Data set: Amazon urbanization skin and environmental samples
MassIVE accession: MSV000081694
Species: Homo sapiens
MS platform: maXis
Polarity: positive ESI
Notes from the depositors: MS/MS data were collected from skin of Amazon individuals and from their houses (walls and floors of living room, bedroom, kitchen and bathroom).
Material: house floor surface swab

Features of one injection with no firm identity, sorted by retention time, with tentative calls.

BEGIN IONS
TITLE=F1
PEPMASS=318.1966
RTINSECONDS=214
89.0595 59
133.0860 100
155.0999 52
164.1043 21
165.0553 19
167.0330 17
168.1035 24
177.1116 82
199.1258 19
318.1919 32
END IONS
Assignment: Fragments with one fitting formula: 89.0595 C4H9O2+. Often a marker: 89.0595 (polyethylene glycol unit); isomers are possible.

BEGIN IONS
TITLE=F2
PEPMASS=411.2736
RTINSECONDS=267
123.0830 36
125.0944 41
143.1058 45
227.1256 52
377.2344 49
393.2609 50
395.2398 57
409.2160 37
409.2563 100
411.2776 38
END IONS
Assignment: Ion formula probably C23H39O6+. This scan alone may not settle the call.

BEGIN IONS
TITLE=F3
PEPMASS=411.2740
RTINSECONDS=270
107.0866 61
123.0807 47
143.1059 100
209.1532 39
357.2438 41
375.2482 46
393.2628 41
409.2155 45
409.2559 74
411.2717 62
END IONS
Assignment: Ion formula probably C23H39O6+.
Peaks: 411.2717 C23H39O6+ precursor; 393.2628 C23H37O5+; 357.2438 C23H33O3+; 209.1532 C13H21O2+; 143.1059 C8H15O2+; 123.0807 C8H11O+; 107.0866 C8H11+

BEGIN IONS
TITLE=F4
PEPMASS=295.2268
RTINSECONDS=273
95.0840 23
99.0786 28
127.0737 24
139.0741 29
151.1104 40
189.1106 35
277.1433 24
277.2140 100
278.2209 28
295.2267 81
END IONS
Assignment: Ion formula C18H31O3+; adduct and structure open. This scan alone may not settle the call.

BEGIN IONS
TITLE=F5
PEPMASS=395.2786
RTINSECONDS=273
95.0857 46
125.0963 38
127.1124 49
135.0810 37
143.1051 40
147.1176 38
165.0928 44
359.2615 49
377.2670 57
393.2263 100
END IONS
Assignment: Ion formula probably C23H39O5+.

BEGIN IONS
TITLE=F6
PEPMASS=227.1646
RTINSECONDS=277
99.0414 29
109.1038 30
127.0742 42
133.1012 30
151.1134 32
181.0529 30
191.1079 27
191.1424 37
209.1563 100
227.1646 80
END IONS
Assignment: Ion formula C13H23O3+; adduct and structure open. Some main peaks are unassigned, so the spectrum may be mixed.

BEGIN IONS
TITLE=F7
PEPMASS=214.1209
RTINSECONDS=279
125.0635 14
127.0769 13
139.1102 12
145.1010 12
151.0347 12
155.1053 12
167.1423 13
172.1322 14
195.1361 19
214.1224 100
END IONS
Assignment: Fragments with one fitting formula: 145.1010 C11H13+.

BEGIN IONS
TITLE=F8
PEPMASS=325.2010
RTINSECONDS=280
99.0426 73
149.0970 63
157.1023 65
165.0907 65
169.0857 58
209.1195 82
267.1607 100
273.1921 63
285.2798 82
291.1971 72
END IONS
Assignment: Ion formula probably C18H29O5+. Some main peaks are unassigned, so the spectrum may be mixed.

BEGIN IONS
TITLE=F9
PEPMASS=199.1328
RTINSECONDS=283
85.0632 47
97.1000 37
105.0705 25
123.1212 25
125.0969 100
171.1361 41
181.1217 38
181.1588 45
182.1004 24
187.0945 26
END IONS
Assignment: Ion formula probably C11H19O3+. This scan alone may not settle the call. Some main peaks are unassigned, so the spectrum may be mixed.

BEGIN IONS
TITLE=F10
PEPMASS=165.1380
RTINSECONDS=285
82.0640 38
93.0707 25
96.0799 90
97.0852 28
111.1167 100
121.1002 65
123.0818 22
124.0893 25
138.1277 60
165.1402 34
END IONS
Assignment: Ion formula probably C10H17N2+. This scan alone may not settle the call.
Peaks: 165.1402 C10H17N2+ precursor; 138.1277 C9H16N+; 121.1002 C9H13+; 111.1167 C8H15+; 96.0799 C6H10N+; 93.0707 C7H9+; 82.0640 C5H8N+

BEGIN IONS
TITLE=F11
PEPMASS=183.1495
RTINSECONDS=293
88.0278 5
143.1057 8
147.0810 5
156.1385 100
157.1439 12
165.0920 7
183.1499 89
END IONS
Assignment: Ion formula probably C10H19N2O+.
Peaks: 183.1499 C10H19N2O+ precursor; 156.1385 C9H18NO+

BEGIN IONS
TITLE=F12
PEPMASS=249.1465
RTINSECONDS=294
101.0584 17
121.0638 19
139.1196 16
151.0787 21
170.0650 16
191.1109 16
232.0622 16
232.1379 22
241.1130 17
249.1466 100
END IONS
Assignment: Ion formula C13H22NaO3+; adduct and structure open. This ion alone may not settle the call. Some main peaks are unassigned, so the spectrum may be mixed.

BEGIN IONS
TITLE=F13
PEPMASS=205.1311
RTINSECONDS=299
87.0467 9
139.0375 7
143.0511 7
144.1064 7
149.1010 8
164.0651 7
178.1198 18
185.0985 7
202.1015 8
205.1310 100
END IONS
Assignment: Ion formula probably C10H18N2NaO+. This ion alone may not settle the call.

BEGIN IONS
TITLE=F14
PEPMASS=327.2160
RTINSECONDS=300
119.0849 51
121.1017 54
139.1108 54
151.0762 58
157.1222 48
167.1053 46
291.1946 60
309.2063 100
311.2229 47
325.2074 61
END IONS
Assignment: Ion formula probably C18H31O5+. Some main peaks are unassigned, so the spectrum may be mixed.

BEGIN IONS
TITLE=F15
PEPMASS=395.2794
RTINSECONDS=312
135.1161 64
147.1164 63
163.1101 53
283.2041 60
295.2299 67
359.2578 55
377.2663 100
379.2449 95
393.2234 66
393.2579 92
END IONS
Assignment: Ion formula probably C23H39O5+.
